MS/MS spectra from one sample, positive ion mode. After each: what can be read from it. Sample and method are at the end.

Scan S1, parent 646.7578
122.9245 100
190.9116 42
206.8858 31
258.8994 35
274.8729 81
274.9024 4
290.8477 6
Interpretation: Reads as inorganic or metal-containing ion. (p = 0.80). tR 1.8 min.

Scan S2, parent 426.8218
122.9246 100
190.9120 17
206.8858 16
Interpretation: Reads as inorganic or metal-containing ion. (p = 0.80). tR 1.8 min.

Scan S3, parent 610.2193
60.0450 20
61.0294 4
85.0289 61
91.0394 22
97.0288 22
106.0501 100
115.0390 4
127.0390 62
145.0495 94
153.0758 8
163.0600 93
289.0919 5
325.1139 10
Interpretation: By mass alone: 163.0600 C6H11O5+, 153.0758 C5H13O5+, 145.0495 C6H9O4+, 127.0390 C6H7O3+, 106.0501 C3H8NO3+, 97.0288 C5H5O2+, 91.0394 C3H7O3+, 85.0289 C4H5O2+. No confident formula. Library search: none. tR 1.8 min.

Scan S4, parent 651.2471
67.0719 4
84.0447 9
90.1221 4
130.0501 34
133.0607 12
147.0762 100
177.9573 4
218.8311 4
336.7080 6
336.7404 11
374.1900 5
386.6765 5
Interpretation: By mass alone: 147.0762 C5H11N2O3+, 130.0501 C5H8NO3+, 84.0447 C4H6NO+. No confident formula. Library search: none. tR 1.8 min.

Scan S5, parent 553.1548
111.0865 4
185.0424 6
196.1162 4
203.0524 7
229.0490 6 C13H9O4+
271.0572 4
283.0598 9 C16H11O5+
336.7051 10
336.7408 4
365.1052 6
373.0910 51 C19H17O8+
384.0181 5
391.1017 100 C19H19O9+
463.1217 6
553.1550 90 C25H29O14+ (precursor)
Interpretation: Ion formula probably C25H29O14+. (p = 0.65). tR 1.9 min.

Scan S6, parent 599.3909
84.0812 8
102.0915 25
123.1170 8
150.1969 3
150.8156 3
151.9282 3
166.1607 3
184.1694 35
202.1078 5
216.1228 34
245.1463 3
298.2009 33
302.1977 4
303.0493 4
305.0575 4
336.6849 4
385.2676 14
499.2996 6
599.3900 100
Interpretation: By mass alone: 123.1170 C9H15+, 102.0915 C5H12NO+, 84.0812 C5H10N+. No confident formula. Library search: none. tR 1.9 min.

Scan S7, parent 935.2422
203.0525 61 C6H12NaO6+
237.0518 21 C13H10NaO3+
281.0418 57 C14H10NaO5+
299.0524 46 C14H12NaO6+
479.1155 100 C20H24NaO12+
Interpretation: Ion formula probably C40H48NaO24+. (p = 0.65). tR 2.1 min.

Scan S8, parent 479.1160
203.0524 100 C6H12NaO6+
237.0520 51 C13H10NaO3+
255.0624 5 C13H12NaO4+
281.0418 87 C14H10NaO5+
299.0523 40 C14H12NaO6+
317.0632 4 C14H14NaO7+
479.1157 40 C20H24NaO12+ (precursor)
Interpretation: Likely 15-Demethylplumieride, CC(O)C1=CC2(C=CC3C(C(=O)O)=COC(OC4OC(CO)C(O)C(O)C4O)C32)OC1=O or a close isomer (C20H24O12, [M+Na]+). Class: Prenol lipids. (p = 0.72). tR 3.2 min.
Chance of each structure for C20H24O12 [M+Na]+: 15-Demethylplumieride, CC(O)C1=CC2(C=CC3C(C(=O)O)=COC(OC4OC(CO)C(O)C(O)C4O)C32)OC1=O, p=72%; something else, p=28%

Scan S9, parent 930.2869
203.0703 8 C12H11O3+
213.0555 5 C13H9O3+
231.0650 67 C13H11O4+
249.0752 22 C13H13O5+
259.0596 9 C14H11O5+
277.0704 100 C14H13O6+
295.0810 45 C14H15O7+
Interpretation: [2M+NH4]+ of C20H24O12; a weak lead is 15-Demethylplumieride, CC(O)C1=CC2(C=CC3C(C(=O)O)=COC(OC4OC(CO)C(O)C(O)C4O)C32)OC1=O or something close to it. This ion alone may not settle the call. (p = 0.66). tR 3.3 min.

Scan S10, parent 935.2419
203.0524 65 C6H12NaO6+
237.0519 28 C13H10NaO3+
281.0418 64 C14H10NaO5+
299.0523 48 C14H12NaO6+
479.1157 100 C20H24NaO12+
Interpretation: Ion formula probably C40H48NaO24+. (p = 0.65). tR 3.3 min.

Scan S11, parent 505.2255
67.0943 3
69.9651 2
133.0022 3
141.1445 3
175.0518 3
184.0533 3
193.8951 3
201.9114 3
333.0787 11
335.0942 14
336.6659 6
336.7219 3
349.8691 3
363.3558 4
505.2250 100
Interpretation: Ion formula probably C21H38NaO12+. tR 3.4 min.

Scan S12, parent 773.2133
71.0498 5 C4H7O+
85.0289 11 C4H5O2+
303.0497 100 C15H11O7+
465.1037 28 C21H21O12+
610.1265 5
690.3611 4
Interpretation: Ion C33H41O21+, likely [M+H]+ of C33H40O21; structure open. Class: Flavonoids. (p = 1.00). tR 3.5 min.
Chance of each structure for C33H40O21 [M+H]+: CC1OC(OC2C(Oc3c(-c4ccc(O)c(O)c4)oc4cc(OC5OC(CO)C(O)C(O)C5O)cc(O)c4c3=O)OC(CO)C(O)C2O)C(O)C(O)C1O, p=8%; CC1OC(OCC2OC(Oc3c(-c4ccc(O)cc4)oc4cc(O)c(OC5OC(CO)C(O)C(O)C5O)c(O)c4c3=O)C(O)C(O)C2O)C(O)C(O)C1O, p=4%; CC1OC(OCC2OC(Oc3cc(O)c4c(=O)c(OC5OC(CO)C(O)C(O)C5O)c(-c5ccc(O)c(O)c5)oc4c3)C(O)C(O)C2O)C(O)C(O)C1O, p=3%; something else, p=85%

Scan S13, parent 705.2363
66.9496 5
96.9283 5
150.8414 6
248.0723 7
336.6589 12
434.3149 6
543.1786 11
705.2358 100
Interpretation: Ion formula probably C32H42NaO16+. This scan alone may not settle the call. tR 3.6 min.

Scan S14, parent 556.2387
105.0335 4 C7H5O+
119.0492 16 C8H7O+
131.0491 66 C9H7O+
133.0281 5 C8H5O2+
133.0648 7 C9H9O+
137.0597 79 C8H9O2+
147.0441 12 C9H7O2+
149.0593 7 C9H9O2+
151.0752 28 C9H11O2+
161.0595 100 C10H9O2+
162.0670 6
163.0752 67 C10H11O2+
165.0546 10 C9H9O3+
175.0749 33 C11H11O2+
179.0702 36 C10H11O3+
187.0750 20 C12H11O2+
189.0909 20 C12H13O2+
193.0851 7 C11H13O3+
205.0857 19 C12H13O3+
217.0858 9 C13H13O3+
251.1050 4
279.1013 10 C18H15O3+
291.1012 13 C19H15O3+
309.1125 16
311.1269 26
323.1282 17
329.1381 7 C19H21O5+
341.1377 25
Interpretation: [M+NH4]+ of C26H34O12; a weak lead is COc1cc(C(OC2OC(CO)C(O)C(O)C2O)C(CO)Oc2ccc(C=CCO)cc2OC)ccc1O or something close to it. (p = 0.53). tR 3.8 min.
Chance of each structure for C26H34O12 [M+NH4]+: Citrusin A, COc1cc(C=CCO)ccc1OC(CO)C(O)c1ccc(OC2OC(CO)C(O)C(O)C2O)c(OC)c1, p=30%; COc1ccc(C(OC2OC(CO)C(O)C(O)C2O)C(CO)Oc2ccc(C=CCO)cc2OC)cc1O, p=13%; COc1cc(C(OC2OC(CO)C(O)C(O)C2O)C(CO)Oc2ccc(C=CCO)cc2OC)ccc1O, p=11%; COc1cc(C(O)C(CO)Oc2ccc(C=CCOC3OC(CO)C(O)C(O)C3O)cc2OC)ccc1O, p=7%; COc1cc(C(O)C(COC2OC(CO)C(O)C(O)C2O)Oc2ccc(C=CCO)cc2OC)ccc1O, p=7%; something else, p=32%

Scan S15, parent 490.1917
115.8962 6
173.0588 8 C11H9O2+
231.0644 8 C13H11O4+
243.0645 43 C14H11O4+
275.0912 100
293.1021 70 C15H17O6+
346.8004 7
357.1648 6
364.2189 7
462.5135 7
Interpretation: Ion C21H32NO12+, likely [M+NH4]+ of C21H28O12; structure open. (p = 0.80). tR 4.2 min.
Chance of each structure for C21H28O12 [M+NH4]+: COC(=O)C1COC(OC2OC(CO)C(O)C(O)C2O)C2C1C=CC21C=C(C(C)O)C(=O)O1, p=12%; something else, p=88%

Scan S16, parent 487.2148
333.0788 14 C11H18NaO10+
335.0946 11 C11H20NaO10+
487.2146 100 C21H36NaO11+ (precursor)
Interpretation: [M+Na]+ of C21H36O11; a weak lead is C=CC(C)(CCC=C(C)CO)OC1OC(COC2OCC(O)(CO)C2O)C(O)C(O)C1O or something close to it. Class: Fatty Acyls. (p = 0.51). tR 4.2 min.
Chance of each structure for C21H36O11 [M+Na]+: C=CC(C)(CCC=C(C)CO)OC1OC(COC2OCC(O)C(O)C2O)C(O)C(O)C1O, p=8%; C=CC(C)(CCC=C(C)CO)OC1OC(COC2OCC(O)(CO)C2O)C(O)C(O)C1O, p=5%; something else, p=87%

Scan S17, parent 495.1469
109.0760 7
203.0520 9 C6H12NaO6+
268.7941 7
271.0945 10 C14H16NaO4+
315.0835 14 C15H16NaO6+
330.0912 8
400.0445 9
495.1453 100 C21H28NaO12+ (precursor)
Interpretation: Ion formula probably C21H28NaO12+. (p = 0.84). tR 4.2 min.

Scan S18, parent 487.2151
333.0788 35 C11H18NaO10+
335.0943 20 C11H20NaO10+
487.2146 100 C21H36NaO11+ (precursor)
Interpretation: [M+Na]+ of C21H36O11; a weak lead is C=CC(C)(CCC=C(C)CO)OC1OC(COC2OCC(O)(CO)C2O)C(O)C(O)C1O or something close to it. Class: Fatty Acyls. (p = 0.51). tR 4.2 min.
Chance of each structure for C21H36O11 [M+Na]+: C=CC(C)(CCC=C(C)CO)OC1OC(COC2OCC(O)C(O)C2O)C(O)C(O)C1O, p=8%; C=CC(C)(CCC=C(C)CO)OC1OC(COC2OCC(O)(CO)C2O)C(O)C(O)C1O, p=5%; something else, p=87%

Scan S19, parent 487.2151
333.0788 38 C11H18NaO10+
335.0944 21 C11H20NaO10+
487.2147 100 C21H36NaO11+ (precursor)
Interpretation: [M+Na]+ of C21H36O11; a weak lead is C=CC(C)(CCC=C(C)CO)OC1OC(COC2OCC(O)C(O)C2O)C(O)C(O)C1O or something close to it. Class: Fatty Acyls. (p = 0.52). tR 4.2 min.
Chance of each structure for C21H36O11 [M+Na]+: C=CC(C)(CCC=C(C)CO)OC1OC(COC2OCC(O)C(O)C2O)C(O)C(O)C1O, p=17%; something else, p=83%

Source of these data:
Sample origin: Plumeria rubra
Instrument: Orbitrap Fusion
Setting: botanical garden, adult live plants
Material: stem
Title: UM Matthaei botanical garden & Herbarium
Keywords: Plant peptides
